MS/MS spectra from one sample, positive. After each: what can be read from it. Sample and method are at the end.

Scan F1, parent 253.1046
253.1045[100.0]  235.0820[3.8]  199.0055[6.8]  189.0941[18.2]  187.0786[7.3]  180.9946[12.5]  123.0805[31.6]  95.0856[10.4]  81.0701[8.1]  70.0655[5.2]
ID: Small ions: 123.0805 C8H11O+, 95.0856 C7H11+, 81.0701 C6H9+, 70.0655 C4H8N+. Often a marker: 70.0655 (proline immonium); isomers are possible. No formula scored well. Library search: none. RT = 176 s

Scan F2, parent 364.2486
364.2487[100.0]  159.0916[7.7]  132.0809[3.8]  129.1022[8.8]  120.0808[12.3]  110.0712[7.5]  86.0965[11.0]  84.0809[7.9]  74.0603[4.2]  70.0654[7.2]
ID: Ion formula probably C21H34NO4+. RT = 151 s.
Peaks: 364.2487: C21H34NO4+ (precursor); 132.0809: C9H10N+; 120.0808: C8H10N+; 86.0965: C5H12N+; 84.0809: C5H10N+; 74.0603: C3H8NO+; 70.0654: C4H8N+

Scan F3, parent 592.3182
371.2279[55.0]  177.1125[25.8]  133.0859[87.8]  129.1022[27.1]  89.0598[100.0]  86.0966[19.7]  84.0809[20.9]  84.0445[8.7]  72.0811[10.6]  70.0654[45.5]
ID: Ion formula probably C24H50NO15+. RT = 142 s.
Peaks: 371.2279: C16H35O9+; 177.1125: C8H17O4+; 133.0859: C6H13O3+; 89.0598: C4H9O2+

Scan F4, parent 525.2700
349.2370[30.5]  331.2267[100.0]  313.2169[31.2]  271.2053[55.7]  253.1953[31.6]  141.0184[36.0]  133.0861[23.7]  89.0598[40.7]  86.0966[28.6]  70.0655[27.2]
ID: Neutral losses: C6H8O6 to 349.2370. Small ions: 141.0184 C6H5O4+, 133.0861 C6H13O3+, 89.0598 C4H9O2+, 86.0966 C5H12N+, 70.0655 C4H8N+. Often a marker: 133.0861 (polyethylene glycol unit), 89.0598 (polyethylene glycol unit), 86.0966 (leucine or isoleucine immonium); isomers are possible. Tentative formulas, best first: C28H37N4O6+ 0.21. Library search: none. RT = 222 s

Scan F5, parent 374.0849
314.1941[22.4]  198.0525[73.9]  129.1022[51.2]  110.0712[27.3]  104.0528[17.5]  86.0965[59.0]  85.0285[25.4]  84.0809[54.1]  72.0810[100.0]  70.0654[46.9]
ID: Neutral losses: C6H8O6 to 198.0525. Small ions: 129.1022 C6H13N2O+, 110.0712 C5H8N3+, 86.0965 C5H12N+, 85.0285 C4H5O2+, 84.0809 C5H10N+, 72.0810 C4H10N+, 70.0654 C4H8N+. Often a marker: 110.0712 (histidine immonium), 86.0965 (leucine or isoleucine immonium), 84.0809 (lysine or pipecolate immonium); isomers are possible. Tentative formulas, best first: C12H17N5O7P+ 0.16. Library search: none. RT = 154 s

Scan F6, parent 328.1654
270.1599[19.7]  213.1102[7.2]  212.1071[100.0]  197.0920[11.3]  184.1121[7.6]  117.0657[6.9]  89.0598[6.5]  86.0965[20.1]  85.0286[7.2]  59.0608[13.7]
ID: Ion formula probably C18H22N3O3+. RT = 180 s.
Peaks: 270.1599: C16H20N3O+ (C2H2O2 lost); 212.1071: C14H14NO+; 197.0920: C9H13N2O3+; 184.1121: C13H14N+; 117.0657: C4H9N2O2+; 86.0965: C5H12N+; 85.0286: C4H5O2+; 59.0608: C2H7N2+

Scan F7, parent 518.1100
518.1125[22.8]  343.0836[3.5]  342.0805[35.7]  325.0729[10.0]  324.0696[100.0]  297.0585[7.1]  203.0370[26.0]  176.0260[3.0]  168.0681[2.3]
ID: Tentatively 1-hydroxymidazolam beta-glucuronide, O=C(O)C1OC(OCc2ncc3n2-c2ccc(Cl)cc2C(c2ccccc2F)=NC3)C(O)C(O)C1O or a related isomer (C24H21ClFN3O7, [M+H]+). RT = 199 s.
Peaks: 518.1125: C24H22ClFN3O7+ (precursor); 342.0805: C18H14ClFN3O+; 324.0696: C18H12ClFN3+; 297.0585: C17H11ClFN2+; 203.0370: C11H8ClN2+
Candidates for C24H21ClFN3O7 [M+H]+, with the chance of each: 1-hydroxymidazolam beta-glucuronide, O=C(O)C1OC(OCc2ncc3n2-c2ccc(Cl)cc2C(c2ccccc2F)=NC3)C(O)C(O)C1O, p=0.62; O=C(O)C1OC(OCc2cnc3n2-c2ccc(Cl)cc2C(c2ccccc2F)=NC3)C(O)C(O)C1O, p=0.08; 4-hydroxymidazolam beta-glucuronide, Cc1ncc2n1-c1ccc(Cl)cc1C(c1ccccc1F)=NC2OC1OC(C(=O)O)C(O)C(O)C1O, p=0.07; none of these, p=0.23

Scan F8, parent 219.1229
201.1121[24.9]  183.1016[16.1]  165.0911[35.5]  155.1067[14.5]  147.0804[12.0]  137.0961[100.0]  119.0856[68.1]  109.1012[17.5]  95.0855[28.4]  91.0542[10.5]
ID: Tentatively 4-hydroxydecanedioic acid, O=C(O)CCCCCC(O)CCC(=O)O or a related isomer (C10H18O5, [M+H]+). RT = 162 s.
Peaks: 201.1121: C10H17O4+ (H2O lost); 183.1016: C10H15O3+ (2 H2O lost); 165.0911: C10H13O2+ (3 H2O lost); 155.1067: C9H15O2+ (CH2O2 + H2O lost); 147.0804: C10H11O+ (H8O4 lost); 137.0961: C9H13O+ (CH6O4 lost); 119.0856: C9H11+; 109.1012: C8H13+; 95.0855: C7H11+; 91.0542: C7H7+
Candidates for C10H18O5 [M+H]+, with the chance of each: Hydroxysebacic acid, O=C(O)CCCCCCC(O)CC(=O)O, p=0.30; 4-hydroxydecanedioic acid, O=C(O)CCCCCC(O)CCC(=O)O, p=0.05; 5-Hydroxysebacate, O=C(O)CCCCC(O)CCCC(=O)O, p=0.05; 2-Hydroxydecanedioic acid, O=C(O)CCCCCCCC(O)C(=O)O, p=0.03; none of these, p=0.57

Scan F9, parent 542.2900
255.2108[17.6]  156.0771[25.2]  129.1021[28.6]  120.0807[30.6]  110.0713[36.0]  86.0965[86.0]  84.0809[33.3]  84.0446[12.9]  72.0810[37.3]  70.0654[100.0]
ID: Small ions: 129.1021 C6H13N2O+, 120.0807 C8H10N+, 110.0713 C5H8N3+, 86.0965 C5H12N+, 84.0809 C5H10N+, 84.0446 C4H6NO+, 72.0810 C4H10N+, 70.0654 C4H8N+. Often a marker: 120.0807 (phenylalanine immonium), 110.0713 (histidine immonium), 86.0965 (leucine or isoleucine immonium); isomers are possible. Tentative formulas, best first: C26H44N3O7S+ 0.15. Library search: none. RT = 177 s

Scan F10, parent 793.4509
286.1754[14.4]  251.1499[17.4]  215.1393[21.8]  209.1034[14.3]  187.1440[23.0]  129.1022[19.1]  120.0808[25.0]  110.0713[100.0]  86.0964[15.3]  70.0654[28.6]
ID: Small ions: 129.1022 C6H13N2O+, 120.0808 C8H10N+, 110.0713 C5H8N3+, 86.0964 C5H12N+, 70.0654 C4H8N+. Often a marker: 120.0808 (phenylalanine immonium), 110.0713 (histidine immonium), 86.0964 (leucine or isoleucine immonium); isomers are possible. No formula scored well. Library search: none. RT = 162 s

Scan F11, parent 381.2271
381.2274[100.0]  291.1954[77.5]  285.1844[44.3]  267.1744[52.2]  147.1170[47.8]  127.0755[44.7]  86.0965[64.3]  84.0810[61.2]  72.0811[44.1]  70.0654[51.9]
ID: Small ions: 147.1170 C11H15+, 127.0755 C7H11O2+, 86.0965 C5H12N+, 84.0810 C5H10N+, 72.0811 C4H10N+, 70.0654 C4H8N+. Often a marker: 86.0965 (leucine or isoleucine immonium), 84.0810 (lysine or pipecolate immonium), 70.0654 (proline immonium); isomers are possible. No formula scored well. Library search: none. RT = 203 s

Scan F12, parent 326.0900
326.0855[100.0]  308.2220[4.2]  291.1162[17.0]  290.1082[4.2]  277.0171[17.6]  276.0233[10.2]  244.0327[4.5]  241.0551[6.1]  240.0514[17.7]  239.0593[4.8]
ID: No formula scored well. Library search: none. RT = 222 s

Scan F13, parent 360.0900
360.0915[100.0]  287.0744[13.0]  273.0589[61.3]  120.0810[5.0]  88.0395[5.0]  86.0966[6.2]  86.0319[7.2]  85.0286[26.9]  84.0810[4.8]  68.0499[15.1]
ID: Likely formula C18H15ClFN3O2 ([M+H]+, ion C18H16ClFN3O2+). RT = 217 s.
Peaks: 360.0915: C18H16ClFN3O2+ (precursor); 287.0744: C16H13ClFN2+ (C2H3NO2 lost); 273.0589: C15H11ClFN2+ (C3H5NO2 lost); 88.0395: C3H6NO2+; 85.0286: C4H5O2+; 84.0810: C5H10N+; 68.0499: C4H6N+

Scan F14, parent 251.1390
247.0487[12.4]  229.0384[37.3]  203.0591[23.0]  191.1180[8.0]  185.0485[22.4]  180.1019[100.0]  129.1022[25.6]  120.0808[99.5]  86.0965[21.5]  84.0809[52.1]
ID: Likely formula C13H18N2O3 ([M+H]+, ion C13H19N2O3+). RT = 140 s.
Peaks: 191.1180: C11H15N2O+ (C2H4O2 lost); 180.1019: C10H14NO2+ (C3H5NO lost); 129.1022: C6H13N2O+; 120.0808: C8H10N+; 86.0965: C5H12N+; 84.0809: C5H10N+
Candidates for C13H18N2O3 [M+H]+, with the chance of each: COC(=O)C(Cc1ccccc1)NC(=O)C(C)N, p=0.39; none of these, p=0.61

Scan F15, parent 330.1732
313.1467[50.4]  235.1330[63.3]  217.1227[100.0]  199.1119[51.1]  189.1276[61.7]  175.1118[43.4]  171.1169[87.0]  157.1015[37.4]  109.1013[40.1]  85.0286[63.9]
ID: Ion formula probably C16H28NO4S+. This spectrum alone may not be enough to confirm it. RT = 217 s.
Peaks: 313.1467: C16H25O4S+ (NH3 lost); 235.1330: C14H19O3+ (C2H9NOS lost); 217.1227: C14H17O2+; 199.1119: C14H15O+; 189.1276: C13H17O+; 175.1118: C12H15O+; 171.1169: C13H15+; 157.1015: C12H13+; 109.1013: C8H13+; 85.0286: C4H5O2+

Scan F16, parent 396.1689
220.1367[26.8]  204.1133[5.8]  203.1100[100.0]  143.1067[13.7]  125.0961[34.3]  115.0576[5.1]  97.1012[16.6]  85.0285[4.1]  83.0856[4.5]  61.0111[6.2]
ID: Ion formula probably C16H30NO8S+. RT = 179 s.
Peaks: 220.1367: C10H22NO2S+; 203.1100: C10H19O2S+; 143.1067: C8H15O2+; 125.0961: C8H13O+; 115.0576: C6H11S+; 97.1012: C7H13+; 85.0285: C4H5O2+; 83.0856: C6H11+; 61.0111: C2H5S+

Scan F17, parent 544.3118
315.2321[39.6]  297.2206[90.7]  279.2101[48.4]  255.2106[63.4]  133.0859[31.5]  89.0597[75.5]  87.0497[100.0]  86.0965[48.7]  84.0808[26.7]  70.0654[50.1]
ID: Ion formula probably C27H46NO10+. This ion alone may not settle the call. RT = 208 s.
Peaks: 315.2321: C21H31O2+; 297.2206: C21H29O+; 279.2101: C21H27+; 255.2106: C19H27+; 133.0859: C6H13O3+; 89.0597: C4H9O2+

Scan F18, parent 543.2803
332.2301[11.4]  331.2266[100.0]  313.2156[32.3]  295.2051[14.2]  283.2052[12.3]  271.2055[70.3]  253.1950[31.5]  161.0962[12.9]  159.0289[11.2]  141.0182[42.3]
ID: Tentatively Cortolone-3-glucuronide, CC12CC(OC3OC(C(=O)O)C(O)C(O)C3O)CCC1CCC1C2C(=O)CC2(C)C1CCC2(O)C(O)CO or a related isomer (C27H42O11, [M+H]+). RT = 221 s.
Peaks: 331.2266: C21H31O3+; 313.2156: C21H29O2+; 295.2051: C21H27O+; 283.2052: C20H27O+; 271.2055: C19H27O+; 253.1950: C19H25+; 161.0962: C11H13O+; 159.0289: C6H7O5+; 141.0182: C6H5O4+
Candidates for C27H42O11 [M+H]+, with the chance of each: CC12CCC(OC3OC(C(=O)O)C(O)C(O)C3O)CC1CCC1C2C(=O)CC2(C)C1CCC2(O)C(O)CO, p=0.23; Cortolone-3-glucuronide, CC12CC(OC3OC(C(=O)O)C(O)C(O)C3O)CCC1CCC1C2C(=O)CC2(C)C1CCC2(O)C(O)CO, p=0.13; CC12CCC(O)CC1CCC1C2C(O)CC2(C)C1CCC2(O)C(=O)COC1OC(C(=O)O)C(O)C(O)C1O, p=0.05; none of these, p=0.59

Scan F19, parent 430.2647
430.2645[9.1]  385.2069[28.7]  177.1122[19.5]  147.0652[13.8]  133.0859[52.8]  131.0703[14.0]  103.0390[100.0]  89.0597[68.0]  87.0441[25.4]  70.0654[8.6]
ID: [M+NH4]+ of C18H36O10; best candidate, uncertain: CCOC(=O)COCCOCCOCCOCCOCCOCCOCCO. RT = 148 s.
Peaks: 430.2645: C18H40NO10+ (precursor); 385.2069: C16H33O10+ (C2H7N lost); 177.1122: C8H17O4+; 147.0652: C6H11O4+; 133.0859: C6H13O3+; 131.0703: C6H11O3+; 103.0390: C4H7O3+; 89.0597: C4H9O2+; 87.0441: C4H7O2+
Candidates for C18H36O10 [M+NH4]+, with the chance of each: CCOC(=O)COCCOCCOCCOCCOCCOCCOCCO, p=0.67; COC(=O)CCOCCOCCOCCOCCOCCOCCOCCO, p=0.05; none of these, p=0.28

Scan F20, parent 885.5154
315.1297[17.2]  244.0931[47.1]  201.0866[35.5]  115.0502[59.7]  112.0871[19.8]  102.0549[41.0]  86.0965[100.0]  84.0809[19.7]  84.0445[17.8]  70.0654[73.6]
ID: Small ions: 115.0502 C4H7N2O2+, 102.0549 C4H8NO2+, 86.0965 C5H12N+, 84.0809 C5H10N+, 84.0445 C4H6NO+, 70.0654 C4H8N+. Often a marker: 86.0965 (leucine or isoleucine immonium), 84.0809 (lysine or pipecolate immonium), 84.0445 (glutamate or glutamine fragment); isomers are possible. No formula scored well. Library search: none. RT = 191 s

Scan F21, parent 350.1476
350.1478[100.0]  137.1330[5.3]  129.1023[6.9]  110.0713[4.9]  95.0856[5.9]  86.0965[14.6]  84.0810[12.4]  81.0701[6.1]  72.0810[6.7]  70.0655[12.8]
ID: Small ions: 137.1330 C10H17+, 129.1023 C6H13N2O+, 110.0713 C5H8N3+, 95.0856 C7H11+, 86.0965 C5H12N+, 84.0810 C5H10N+, 81.0701 C6H9+, 72.0810 C4H10N+, 70.0655 C4H8N+. Often a marker: 110.0713 (histidine immonium), 86.0965 (leucine or isoleucine immonium), 84.0810 (lysine or pipecolate immonium); isomers are possible. Tentative formulas, best first: C13H25N3O6P+ 0.13. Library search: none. RT = 203 s

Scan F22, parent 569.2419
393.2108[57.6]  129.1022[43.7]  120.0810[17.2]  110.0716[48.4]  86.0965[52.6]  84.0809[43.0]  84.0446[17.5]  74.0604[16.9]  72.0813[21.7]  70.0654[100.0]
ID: Neutral losses: C6H8O6 to 393.2108. Small ions: 129.1022 C6H13N2O+, 120.0810 C8H10N+, 86.0965 C5H12N+, 84.0809 C5H10N+, 84.0446 C4H6NO+, 74.0604 C3H8NO+, 72.0813 C4H10N+, 70.0654 C4H8N+. Often a marker: 120.0810 (phenylalanine immonium), 86.0965 (leucine or isoleucine immonium), 84.0809 (lysine or pipecolate immonium); isomers are possible. No formula scored well. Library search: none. RT = 143 s

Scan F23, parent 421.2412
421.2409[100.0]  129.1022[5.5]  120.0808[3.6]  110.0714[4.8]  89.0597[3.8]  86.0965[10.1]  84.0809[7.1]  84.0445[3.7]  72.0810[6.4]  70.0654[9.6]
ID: Ion formula probably C19H34N4NaO5+. This ion alone may not settle the call. RT = 184 s.
Peaks: 421.2409: C19H34N4NaO5+ (precursor); 129.1022: C6H13N2O+; 120.0808: C8H10N+; 110.0714: C5H8N3+; 86.0965: C5H12N+; 84.0809: C5H10N+; 84.0445: C4H6NO+; 72.0810: C4H10N+; 70.0654: C4H8N+

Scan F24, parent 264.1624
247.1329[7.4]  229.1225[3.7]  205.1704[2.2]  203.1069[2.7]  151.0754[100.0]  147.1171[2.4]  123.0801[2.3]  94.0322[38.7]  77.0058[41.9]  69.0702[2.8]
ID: Tentative formulas, best first: C12H26NO3S+ 0.61. The first would be C12H25NO3S as [M+H]+. Assuming C12H26NO3S+: main product ions: 94.0322 C2H8NOS+, 77.0058 C2H5OS+. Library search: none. RT = 206 s

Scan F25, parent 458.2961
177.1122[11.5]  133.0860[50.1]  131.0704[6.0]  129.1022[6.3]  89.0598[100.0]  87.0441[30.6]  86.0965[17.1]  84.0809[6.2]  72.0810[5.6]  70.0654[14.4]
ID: Likely formula C20H40O10 ([M+NH4]+, ion C20H44NO10+). Class: Organooxygen compounds. RT = 203 s.
Peaks: 177.1122: C8H17O4+; 133.0860: C6H13O3+; 131.0704: C6H11O3+; 89.0598: C4H9O2+; 87.0441: C4H7O2+
Candidates, with the chance of each: 1,4,7,10,13,16,19,22,25,28-decaoxacyclotriacontane, C1COCCOCCOCCOCCOCCOCCOCCOCCOCCO1 as [M+NH4]+, p=0.15; NCCOCCOCCOCCOCCOCCOCCOCCOCCOCCO as [M+H]+, p=0.11; C=COCCOCCOCCOCCOCCOCCOCCOCCOCCO as [M+NH4]+ (in silico), p=0.08; none of these, p=0.66

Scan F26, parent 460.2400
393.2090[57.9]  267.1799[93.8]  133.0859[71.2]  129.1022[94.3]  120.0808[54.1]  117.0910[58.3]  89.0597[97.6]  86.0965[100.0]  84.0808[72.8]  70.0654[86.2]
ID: Small ions: 133.0859 C6H13O3+, 129.1022 C6H13N2O+, 120.0808 C8H10N+, 117.0910 C6H13O2+, 89.0597 C4H9O2+, 86.0965 C5H12N+, 84.0808 C5H10N+, 70.0654 C4H8N+. Often a marker: 133.0859 (polyethylene glycol unit), 120.0808 (phenylalanine immonium), 89.0597 (polyethylene glycol unit); isomers are possible. Tentative formulas, best first: C19H34N5O8+ 0.18. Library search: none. RT = 146 s

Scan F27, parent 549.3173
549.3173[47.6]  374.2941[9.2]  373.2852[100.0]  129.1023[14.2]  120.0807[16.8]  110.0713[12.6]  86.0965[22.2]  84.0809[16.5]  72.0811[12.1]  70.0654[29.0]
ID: Neutral losses: C6H8O6 to 373.2852. Tentative formulas, best first: C29H45N2O8+ 0.64. Assuming C29H45N2O8+: assigned ions: 373.2852 C23H37N2O2+, 129.1023 C6H13N2O+, 120.0807 C8H10N+, 86.0965 C5H12N+, 84.0809 C5H10N+, 72.0811 C4H10N+, 70.0654 C4H8N+. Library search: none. RT = 207 s

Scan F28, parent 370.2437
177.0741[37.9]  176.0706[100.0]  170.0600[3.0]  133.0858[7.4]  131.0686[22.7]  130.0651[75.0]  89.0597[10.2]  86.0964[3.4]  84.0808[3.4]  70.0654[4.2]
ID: Ion formula probably C16H36NO8+. This ion alone may not settle the call. RT = 150 s.
Peaks: 176.0706: C10H10NO2+; 133.0858: C6H13O3+; 130.0651: C9H8N+; 89.0597: C4H9O2+; 70.0654: C4H8N+

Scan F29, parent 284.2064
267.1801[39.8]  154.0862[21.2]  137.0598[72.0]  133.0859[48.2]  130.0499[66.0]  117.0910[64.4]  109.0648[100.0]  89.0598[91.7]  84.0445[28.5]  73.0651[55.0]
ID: Ion formula probably C12H30NO6+. RT = 153 s.
Peaks: 267.1801: C12H27O6+ (NH3 lost); 154.0862: C8H12NO2+; 137.0598: C8H9O2+; 133.0859: C6H13O3+; 117.0910: C6H13O2+; 109.0648: C7H9O+; 89.0598: C4H9O2+; 73.0651: C4H9O+

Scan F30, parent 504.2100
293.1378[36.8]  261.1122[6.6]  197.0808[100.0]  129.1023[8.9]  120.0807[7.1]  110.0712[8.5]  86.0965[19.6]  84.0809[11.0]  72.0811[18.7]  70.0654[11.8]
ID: Small ions: 129.1023 C6H13N2O+, 120.0807 C8H10N+, 110.0712 C5H8N3+, 86.0965 C5H12N+, 84.0809 C5H10N+, 72.0811 C4H10N+, 70.0654 C4H8N+. Often a marker: 86.0965 (leucine or isoleucine immonium); isomers are possible. No formula scored well. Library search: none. RT = 200 s

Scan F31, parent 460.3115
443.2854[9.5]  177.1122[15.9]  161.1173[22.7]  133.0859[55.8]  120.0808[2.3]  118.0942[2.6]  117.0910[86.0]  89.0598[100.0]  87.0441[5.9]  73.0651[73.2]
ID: Likely PEG-10EO, CCOCCOCCOCCOCCOCCOCCOCCOCCOCCO (C20H42O10, [M+NH4]+). Class: Organooxygen compounds. RT = 190 s.
Peaks: 443.2854: C20H43O10+ (NH3 lost); 177.1122: C8H17O4+; 161.1173: C8H17O3+ (*CCOCCOCCOCC); 133.0859: C6H13O3+; 117.0910: C6H13O2+ (*CCOCCOCC); 89.0598: C4H9O2+; 87.0441: C4H7O2+; 73.0651: C4H9O+ (*CCOCC)
Candidates for C20H42O10 [M+NH4]+, with the chance of each: PEG-10EO, CCOCCOCCOCCOCCOCCOCCOCCOCCOCCO, p=0.74; none of these, p=0.26

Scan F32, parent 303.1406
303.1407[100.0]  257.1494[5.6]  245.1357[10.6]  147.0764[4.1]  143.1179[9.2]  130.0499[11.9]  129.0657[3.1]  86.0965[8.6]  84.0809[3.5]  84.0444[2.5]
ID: Small ions: 86.0965 C5H12N+, 84.0809 C5H10N+, 84.0444 C4H6NO+. Often a marker: 86.0965 (leucine or isoleucine immonium), 84.0809 (lysine or pipecolate immonium), 84.0444 (glutamate or glutamine fragment); isomers are possible. No formula scored well. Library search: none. RT = 155 s

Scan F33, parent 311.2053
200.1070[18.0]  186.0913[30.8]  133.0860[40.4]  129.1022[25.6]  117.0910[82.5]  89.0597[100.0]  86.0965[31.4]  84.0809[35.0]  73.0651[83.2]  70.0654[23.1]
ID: Small ions: 133.0860 C6H13O3+, 129.1022 C6H13N2O+, 117.0910 C6H13O2+, 89.0597 C4H9O2+, 86.0965 C5H12N+, 84.0809 C5H10N+, 73.0651 C4H9O+, 70.0654 C4H8N+. Often a marker: 133.0860 (polyethylene glycol unit), 89.0597 (polyethylene glycol unit), 86.0965 (leucine or isoleucine immonium); isomers are possible. No formula scored well. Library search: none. RT = 166 s

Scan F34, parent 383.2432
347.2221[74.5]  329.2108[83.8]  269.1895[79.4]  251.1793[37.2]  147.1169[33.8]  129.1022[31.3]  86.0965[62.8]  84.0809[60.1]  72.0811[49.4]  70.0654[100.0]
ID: Neutral losses: 2 H2O to 347.2221. Tentative formulas, best first: C22H31N4O2+ 0.60. The first would be C22H30N4O2 as [M+H]+. Assuming C22H31N4O2+: peaks explained: 347.2221 C22H27N4+, 269.1895 C19H25O+, 251.1793 C19H23+, 147.1169 C11H15+, 129.1022 C6H13N2O+, 86.0965 C5H12N+, 84.0809 C5H10N+, 72.0811 C4H10N+, 70.0654 C4H8N+. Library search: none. RT = 182 s

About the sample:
Organism or sample type: Homo sapiens
MS platform: Q Exactive
Study design: Human stool samples from people with inflammatory bowel disease were analysed by untargeted LC-MS/MS in positive mode. The set includes solvent blanks, washes, standard mixes and a QC.
Preparation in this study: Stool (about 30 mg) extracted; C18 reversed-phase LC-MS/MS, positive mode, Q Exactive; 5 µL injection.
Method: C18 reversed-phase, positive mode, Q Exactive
Clinical group: inflammatory bowel disease
Material: feces
Dataset: SEED - Hyperbaric
